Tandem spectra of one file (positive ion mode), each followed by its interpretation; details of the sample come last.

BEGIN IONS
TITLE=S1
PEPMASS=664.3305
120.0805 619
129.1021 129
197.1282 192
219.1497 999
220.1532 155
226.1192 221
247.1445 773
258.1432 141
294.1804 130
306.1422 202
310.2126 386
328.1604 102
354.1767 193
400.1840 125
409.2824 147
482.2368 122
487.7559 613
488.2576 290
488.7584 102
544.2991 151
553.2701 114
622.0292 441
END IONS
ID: Best ion formula, uncertain: C30H46N7O10+. (p = 0.53). Eluted at 229 s.
Peak assignments: 354.1767 = C15H24N5O5+; 310.2126 = C16H28N3O3+; 294.1804 = C15H24N3O3+; 247.1445 = C14H19N2O2+; 226.1192 = C12H18O4+•; 219.1497 = C13H19N2O+; 197.1282 = C10H17N2O2+; 129.1021 = C6H13N2O+; 120.0805 = C8H10N+

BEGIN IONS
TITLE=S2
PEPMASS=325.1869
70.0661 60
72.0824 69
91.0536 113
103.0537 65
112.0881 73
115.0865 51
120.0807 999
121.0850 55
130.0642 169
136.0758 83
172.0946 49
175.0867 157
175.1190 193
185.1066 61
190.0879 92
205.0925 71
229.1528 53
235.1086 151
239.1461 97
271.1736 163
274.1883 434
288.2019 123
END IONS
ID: By mass alone: 136.0758 C8H10NO+, 130.0642 C9H8N+, 120.0807 C8H10N+, 115.0865 C5H11N2O+, 103.0537 C8H7+, 91.0536 C7H7+. Often a marker: 130.0642 (indole methylene), 120.0807 (phenylalanine immonium); isomers are possible. Eluted at 232 s.

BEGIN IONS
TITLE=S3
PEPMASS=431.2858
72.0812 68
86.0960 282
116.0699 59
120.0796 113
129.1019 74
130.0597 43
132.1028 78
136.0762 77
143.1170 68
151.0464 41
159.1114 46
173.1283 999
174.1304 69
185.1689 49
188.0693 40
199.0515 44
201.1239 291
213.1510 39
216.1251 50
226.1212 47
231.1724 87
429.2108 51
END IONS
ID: C20H39N4O6+; most likely C20H38N4O6 as [M+H]+. No structure assigned. (p = 0.88). Eluted at 232 s.
Peak assignments: 226.1212 = C15H16NO+; 188.0693 = C11H10NO2+; 173.1283 = C8H17N2O2+; 143.1170 = C7H15N2O+; 136.0762 = C8H10NO+; 129.1019 = C6H13N2O+; 120.0796 = C8H10N+; 116.0699 = C5H10NO2+; 86.0960 = C5H12N+; 72.0812 = C4H10N+

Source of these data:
Source given for the study: food fermentation metagenome
Instrument: maXis
Preparation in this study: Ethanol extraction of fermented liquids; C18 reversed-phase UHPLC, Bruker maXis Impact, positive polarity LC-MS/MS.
Sample: material: Beer; extract: ethanol; setting: beverage; method: C18 RP-UHPLC, positive mode, maXis Impact; food ontology: beer
Dataset: GFOP - Food - Plate3 fermentedLQ
